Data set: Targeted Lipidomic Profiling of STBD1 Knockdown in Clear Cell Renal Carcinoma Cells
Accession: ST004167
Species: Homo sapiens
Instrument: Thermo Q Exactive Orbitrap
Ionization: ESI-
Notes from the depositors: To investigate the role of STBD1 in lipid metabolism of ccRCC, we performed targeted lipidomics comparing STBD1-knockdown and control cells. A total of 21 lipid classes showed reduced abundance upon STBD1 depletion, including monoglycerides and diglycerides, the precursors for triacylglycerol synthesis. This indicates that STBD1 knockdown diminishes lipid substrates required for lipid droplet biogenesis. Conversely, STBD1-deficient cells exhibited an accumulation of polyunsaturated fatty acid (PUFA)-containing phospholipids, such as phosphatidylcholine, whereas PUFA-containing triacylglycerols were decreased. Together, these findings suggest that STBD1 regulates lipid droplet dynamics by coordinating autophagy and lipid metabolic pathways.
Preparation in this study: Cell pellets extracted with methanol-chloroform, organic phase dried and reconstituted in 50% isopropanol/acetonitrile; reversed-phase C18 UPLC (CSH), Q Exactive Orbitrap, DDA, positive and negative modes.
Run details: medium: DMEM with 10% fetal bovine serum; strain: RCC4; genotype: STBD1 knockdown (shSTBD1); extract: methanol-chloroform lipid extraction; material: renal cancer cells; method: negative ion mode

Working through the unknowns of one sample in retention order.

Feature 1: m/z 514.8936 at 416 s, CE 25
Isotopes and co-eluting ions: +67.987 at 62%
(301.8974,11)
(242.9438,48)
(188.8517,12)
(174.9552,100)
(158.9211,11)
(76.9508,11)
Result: Likely inorganic or metal-containing ion. This scan alone may not settle the call. (p = 0.78)

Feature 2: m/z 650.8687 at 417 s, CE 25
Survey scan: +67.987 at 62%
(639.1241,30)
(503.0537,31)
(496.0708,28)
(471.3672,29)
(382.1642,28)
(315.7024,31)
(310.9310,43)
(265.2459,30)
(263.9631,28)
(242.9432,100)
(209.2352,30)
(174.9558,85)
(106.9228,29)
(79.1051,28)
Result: Likely inorganic or metal-containing ion. This scan alone may not settle the call. (p = 0.78)

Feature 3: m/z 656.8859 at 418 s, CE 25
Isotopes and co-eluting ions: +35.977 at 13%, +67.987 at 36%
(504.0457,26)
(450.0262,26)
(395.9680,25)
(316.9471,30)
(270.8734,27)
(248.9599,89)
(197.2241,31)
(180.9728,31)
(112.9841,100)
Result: Likely inorganic or metal-containing ion. (p = 0.80)

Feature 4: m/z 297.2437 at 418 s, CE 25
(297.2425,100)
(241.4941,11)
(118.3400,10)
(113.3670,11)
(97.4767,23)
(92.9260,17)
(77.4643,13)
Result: Ion formula C18H33O3-; adduct and structure open. This scan alone may not settle the call.

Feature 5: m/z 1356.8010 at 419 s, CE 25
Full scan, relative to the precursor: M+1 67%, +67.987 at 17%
(1356.7986,60) = precursor
(1165.3311,15)
(1162.6201,14) = C53H96NO26-
(551.3638,12)
(290.0880,100) = C11H16NO8-
(164.9192,13)
(163.9346,12)
(101.0228,11)
(87.0070,32)
Result: Best ion formula, uncertain: C65H118N3O26-. (p = 0.66)

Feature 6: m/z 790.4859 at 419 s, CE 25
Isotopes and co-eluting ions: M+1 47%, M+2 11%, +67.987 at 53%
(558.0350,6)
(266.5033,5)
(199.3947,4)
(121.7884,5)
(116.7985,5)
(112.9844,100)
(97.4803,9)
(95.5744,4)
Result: Best ion formula, uncertain: C38H74NNaO12P-. This ion alone may not settle the call.

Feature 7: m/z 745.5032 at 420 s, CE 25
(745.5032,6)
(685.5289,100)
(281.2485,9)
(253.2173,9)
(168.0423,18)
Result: Ion formula C40H74O10P-; adduct and structure open. The spectrum may be mixed.

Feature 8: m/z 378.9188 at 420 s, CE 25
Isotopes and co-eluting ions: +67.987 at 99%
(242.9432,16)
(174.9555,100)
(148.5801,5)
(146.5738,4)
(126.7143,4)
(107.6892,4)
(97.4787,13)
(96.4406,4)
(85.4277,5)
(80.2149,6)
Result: Likely inorganic or metal-containing ion. (p = 0.80)

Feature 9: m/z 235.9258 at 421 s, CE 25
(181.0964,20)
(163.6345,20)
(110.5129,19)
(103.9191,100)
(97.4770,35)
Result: Likely inorganic or metal-containing ion. This scan alone may not settle the call. (p = 0.78)

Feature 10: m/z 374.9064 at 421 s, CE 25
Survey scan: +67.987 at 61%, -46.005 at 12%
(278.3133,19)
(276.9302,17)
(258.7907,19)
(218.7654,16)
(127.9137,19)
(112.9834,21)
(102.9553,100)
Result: Likely inorganic or metal-containing ion. (p = 0.80)

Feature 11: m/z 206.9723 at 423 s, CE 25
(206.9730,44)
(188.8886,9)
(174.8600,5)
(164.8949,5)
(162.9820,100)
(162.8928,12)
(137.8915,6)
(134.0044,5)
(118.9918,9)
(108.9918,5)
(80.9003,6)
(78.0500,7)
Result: Likely inorganic or metal-containing ion. (p = 0.80)

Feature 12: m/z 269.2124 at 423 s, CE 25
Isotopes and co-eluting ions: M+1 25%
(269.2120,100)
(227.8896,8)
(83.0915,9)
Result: Ion formula C16H29O3-; adduct and structure open. This scan alone may not settle the call.

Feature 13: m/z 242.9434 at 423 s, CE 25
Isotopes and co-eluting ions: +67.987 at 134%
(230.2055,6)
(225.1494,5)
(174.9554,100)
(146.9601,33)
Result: Likely inorganic or metal-containing ion. This scan alone may not settle the call. (p = 0.78)

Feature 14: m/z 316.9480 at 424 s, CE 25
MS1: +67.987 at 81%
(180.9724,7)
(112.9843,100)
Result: Likely inorganic or metal-containing ion. (p = 0.80)

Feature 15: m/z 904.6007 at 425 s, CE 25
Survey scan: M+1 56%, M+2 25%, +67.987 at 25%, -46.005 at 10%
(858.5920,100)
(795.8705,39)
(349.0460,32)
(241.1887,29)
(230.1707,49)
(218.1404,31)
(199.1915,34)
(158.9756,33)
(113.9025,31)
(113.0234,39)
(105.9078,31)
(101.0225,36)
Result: Ion formula C47H86NO15-; adduct and structure open. This scan alone may not settle the call. Much of the strong signal is not assigned to this ion.

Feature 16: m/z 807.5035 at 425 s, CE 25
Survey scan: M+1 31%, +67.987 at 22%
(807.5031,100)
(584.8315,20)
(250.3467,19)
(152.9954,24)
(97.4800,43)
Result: Ion formula C41H76O13P-; adduct and structure open. This scan alone may not settle the call.

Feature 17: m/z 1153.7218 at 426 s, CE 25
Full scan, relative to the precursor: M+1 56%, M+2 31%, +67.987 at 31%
(1153.7216,36) = precursor
(1002.1542,6)
(862.6101,5) = C42H88NO16-
(721.5110,6) = C38H73O12-
(309.7026,4)
(290.0885,100) = C11H16NO8-
(170.0446,5)
(142.0500,8) = C6H8NO3-
(126.0557,7) = C6H8NO2-
(113.0231,4)
(112.9837,9)
(87.0071,26)
Result: [M-H]- of C57H106N2O21; a weak lead is GM3 d20:0/14:0, CCCCCCCCCCCCCCCCCC(O)C(COC1OC(CO)C(OC2OC(CO)C(O)C(OC3(C(=O)O)CC(O)C(NC(C)=O)C(C(O)C(O)CO)O3)C2O)C(O)C1O)NC(=O)CCCCCCCCCCCCC or something close to it. (p = 0.51).
Candidates for C57H106N2O21 [M-H]-, with the chance of each: GM3 d18:0/16:0, CCCCCCCCCCCCCCCC(=O)NC(COC1OC(CO)C(OC2OC(CO)C(O)C(OC3(C(=O)O)CC(O)C(NC(C)=O)C(C(O)C(O)CO)O3)C2O)C(O)C1O)C(O)CCCCCCCCCCCCCCC: 26%; GM3 d20:0/14:0, CCCCCCCCCCCCCCCCCC(O)C(COC1OC(CO)C(OC2OC(CO)C(O)C(OC3(C(=O)O)CC(O)C(NC(C)=O)C(C(O)C(O)CO)O3)C2O)C(O)C1O)NC(=O)CCCCCCCCCCCCC: 16%; CCCCCCCCCCCCCCCCCCC(=O)NC(COC1OC(CO)C(OC2OC(CO)C(O)C(OC3(C(=O)O)CC(O)C(NC(C)=O)C(C(O)C(O)CO)O3)C2O)C(O)C1O)C(O)CCCCCCCCCCCC: 5%; other: 53%

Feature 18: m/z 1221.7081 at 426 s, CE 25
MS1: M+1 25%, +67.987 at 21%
(1153.6917,71) = C55H104NNaO22-•
(822.4728,49)
(312.0708,55) = C11H15NNaO8-
(290.0887,100) = C11H16NO8-
(87.0068,72) = CH4NaO3-
Result: Best ion formula, uncertain: C58H106N2NaO23-. This ion alone may not settle the call. (p = 0.67)

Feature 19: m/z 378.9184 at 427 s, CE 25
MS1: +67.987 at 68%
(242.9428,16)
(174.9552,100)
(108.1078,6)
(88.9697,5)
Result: Likely inorganic or metal-containing ion. (p = 0.65)

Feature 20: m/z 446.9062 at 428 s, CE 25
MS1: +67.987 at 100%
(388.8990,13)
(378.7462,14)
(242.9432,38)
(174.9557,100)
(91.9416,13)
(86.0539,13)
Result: Likely inorganic or metal-containing ion. (p = 0.65)

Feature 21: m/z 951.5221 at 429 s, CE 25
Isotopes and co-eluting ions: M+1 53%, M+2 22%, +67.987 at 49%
(883.5351,100) = C47H80O13P-
(579.2939,12)
(417.2420,15)
(359.4048,7)
(303.2327,19) = C20H31O2-
(281.2487,12) = C18H33O2-
(241.0115,26)
(152.9955,8)
(117.9178,6)
Result: Probably PI 38:5, C47H81O13P, as [M-H+HCOONa]-. This ion alone may not settle the call. (p = 0.87)

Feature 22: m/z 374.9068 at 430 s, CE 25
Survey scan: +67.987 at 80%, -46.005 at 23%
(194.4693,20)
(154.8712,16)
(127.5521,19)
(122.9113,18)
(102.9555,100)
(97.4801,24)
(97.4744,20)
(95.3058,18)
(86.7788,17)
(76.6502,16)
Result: Reads as salt cluster ion (C5H5O10ClNa5-). This scan alone may not settle the call. (p = 0.95)

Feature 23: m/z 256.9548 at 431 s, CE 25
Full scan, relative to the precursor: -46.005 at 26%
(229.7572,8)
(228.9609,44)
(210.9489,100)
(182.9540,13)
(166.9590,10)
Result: Likely inorganic or metal-containing ion. (p = 0.80)

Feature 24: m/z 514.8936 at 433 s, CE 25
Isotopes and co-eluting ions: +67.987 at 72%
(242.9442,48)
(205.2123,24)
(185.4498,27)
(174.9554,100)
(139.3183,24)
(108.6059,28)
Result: Likely inorganic or metal-containing ion. This scan alone may not settle the call. (p = 0.78)

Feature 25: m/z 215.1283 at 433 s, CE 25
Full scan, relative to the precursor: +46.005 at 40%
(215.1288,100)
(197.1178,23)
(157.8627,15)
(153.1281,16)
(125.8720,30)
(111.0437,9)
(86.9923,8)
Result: C11H19O4-; most likely C11H20O4 as [M-H]-. No structure assigned.

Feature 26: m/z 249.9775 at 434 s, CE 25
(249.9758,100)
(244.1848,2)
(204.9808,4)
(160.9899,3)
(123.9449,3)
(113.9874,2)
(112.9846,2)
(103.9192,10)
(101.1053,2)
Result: Likely inorganic or metal-containing ion. (p = 0.80)

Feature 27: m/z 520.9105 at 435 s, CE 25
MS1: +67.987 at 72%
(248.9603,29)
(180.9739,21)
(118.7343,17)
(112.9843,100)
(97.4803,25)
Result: Likely inorganic or metal-containing ion. (p = 0.80)

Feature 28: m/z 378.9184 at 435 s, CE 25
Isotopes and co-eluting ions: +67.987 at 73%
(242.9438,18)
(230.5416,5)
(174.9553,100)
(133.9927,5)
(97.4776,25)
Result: Likely inorganic or metal-containing ion. This scan alone may not settle the call. (p = 0.78)

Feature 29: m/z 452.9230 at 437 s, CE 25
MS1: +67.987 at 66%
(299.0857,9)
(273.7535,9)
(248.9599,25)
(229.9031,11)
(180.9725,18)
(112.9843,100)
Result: Likely inorganic or metal-containing ion. (p = 0.80)
